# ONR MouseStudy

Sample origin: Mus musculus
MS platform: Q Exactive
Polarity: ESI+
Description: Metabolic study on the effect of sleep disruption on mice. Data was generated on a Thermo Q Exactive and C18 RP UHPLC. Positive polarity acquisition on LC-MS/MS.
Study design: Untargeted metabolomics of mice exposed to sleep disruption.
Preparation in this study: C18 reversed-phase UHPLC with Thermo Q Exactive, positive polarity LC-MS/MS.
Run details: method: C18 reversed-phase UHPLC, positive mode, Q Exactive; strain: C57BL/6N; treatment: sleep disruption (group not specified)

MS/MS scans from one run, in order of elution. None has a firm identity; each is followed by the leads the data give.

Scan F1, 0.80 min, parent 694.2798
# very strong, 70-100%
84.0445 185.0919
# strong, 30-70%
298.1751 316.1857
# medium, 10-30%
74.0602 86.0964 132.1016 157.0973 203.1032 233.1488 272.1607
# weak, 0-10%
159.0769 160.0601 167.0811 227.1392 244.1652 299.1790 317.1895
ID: Low-mass fragments fit 157.0973 C7H13N2O2+, 86.0964 C5H12N+, 84.0445 C4H6NO+, 74.0602 C3H8NO+. No confident formula. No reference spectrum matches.

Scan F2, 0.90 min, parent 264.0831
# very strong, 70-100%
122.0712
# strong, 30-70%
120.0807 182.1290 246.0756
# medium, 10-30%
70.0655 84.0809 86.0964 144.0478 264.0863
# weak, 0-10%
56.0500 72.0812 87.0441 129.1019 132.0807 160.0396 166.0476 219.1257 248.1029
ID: Ion formula probably C11H15NNaO5+. This ion alone may not settle the call.

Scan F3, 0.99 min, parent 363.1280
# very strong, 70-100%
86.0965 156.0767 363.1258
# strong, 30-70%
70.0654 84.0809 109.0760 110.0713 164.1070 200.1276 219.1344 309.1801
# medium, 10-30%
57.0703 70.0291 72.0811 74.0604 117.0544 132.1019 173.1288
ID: Low-mass fragments fit 164.1070 C10H14NO+, 156.0767 C6H10N3O2+, 132.1019 C6H14NO2+, 117.0544 C5H9O3+, 110.0713 C5H8N3+, 109.0760 C6H9N2+, 86.0965 C5H12N+, 84.0809 C5H10N+, 74.0604 C3H8NO+, 72.0811 C4H10N+, 70.0654 C4H8N+, 70.0291 C3H4NO+, 57.0703 C4H9+. No confident formula. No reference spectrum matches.

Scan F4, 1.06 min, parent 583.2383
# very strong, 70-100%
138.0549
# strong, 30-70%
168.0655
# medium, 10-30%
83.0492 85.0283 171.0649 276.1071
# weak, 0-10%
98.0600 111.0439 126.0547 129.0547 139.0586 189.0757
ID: Low-mass fragments fit 168.0655 C8H10NO3+, 138.0549 C7H8NO2+, 129.0547 C6H9O3+, 98.0600 C5H8NO+, 85.0283 C4H5O2+, 83.0492 C5H7O+. No confident formula. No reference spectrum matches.

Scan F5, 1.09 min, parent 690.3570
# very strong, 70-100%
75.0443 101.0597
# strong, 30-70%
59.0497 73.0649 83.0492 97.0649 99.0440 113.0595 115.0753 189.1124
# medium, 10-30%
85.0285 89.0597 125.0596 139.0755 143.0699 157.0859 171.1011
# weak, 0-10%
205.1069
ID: Low-mass fragments fit 157.0859 C8H13O3+, 101.0597 C5H9O2+, 99.0440 C5H7O2+, 97.0649 C6H9O+, 89.0597 C4H9O2+, 85.0285 C4H5O2+, 83.0492 C5H7O+, 75.0443 C3H7O2+, 73.0649 C4H9O+, 59.0497 C3H7O+. No confident formula. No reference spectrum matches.

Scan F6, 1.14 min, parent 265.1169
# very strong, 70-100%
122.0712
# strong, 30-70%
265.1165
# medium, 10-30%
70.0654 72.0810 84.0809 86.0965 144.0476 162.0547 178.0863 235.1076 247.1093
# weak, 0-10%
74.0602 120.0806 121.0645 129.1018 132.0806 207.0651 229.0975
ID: Precursor loses CH2O to 235.1076. Low-mass fragments fit 122.0712 C6H8N3+, 120.0806 C8H10N+, 86.0965 C5H12N+, 84.0809 C5H10N+, 74.0602 C3H8NO+, 72.0810 C4H10N+, 70.0654 C4H8N+. No confident formula. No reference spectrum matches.

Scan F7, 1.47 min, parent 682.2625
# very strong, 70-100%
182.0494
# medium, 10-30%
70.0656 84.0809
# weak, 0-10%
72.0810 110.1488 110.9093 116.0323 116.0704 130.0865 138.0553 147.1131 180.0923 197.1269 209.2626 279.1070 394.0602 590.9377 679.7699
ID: Low-mass fragments fit 147.1131 C6H15N2O2+, 138.0553 C7H8NO2+, 130.0865 C6H12NO2+, 116.0704 C5H10NO2+, 84.0809 C5H10N+, 72.0810 C4H10N+, 70.0656 C4H8N+. No confident formula. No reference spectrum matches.

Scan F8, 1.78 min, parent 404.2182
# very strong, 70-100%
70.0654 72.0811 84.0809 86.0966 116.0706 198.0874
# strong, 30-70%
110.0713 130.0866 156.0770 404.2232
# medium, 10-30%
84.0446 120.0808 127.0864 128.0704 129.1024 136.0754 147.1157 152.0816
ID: Low-mass fragments fit 152.0816 C7H10N3O+, 130.0866 C6H12NO2+, 129.1024 C6H13N2O+, 120.0808 C8H10N+, 116.0706 C5H10NO2+, 86.0966 C5H12N+, 84.0809 C5H10N+, 84.0446 C4H6NO+, 72.0811 C4H10N+, 70.0654 C4H8N+. Formula candidates: C21H30N3O5+ 0.48. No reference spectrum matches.
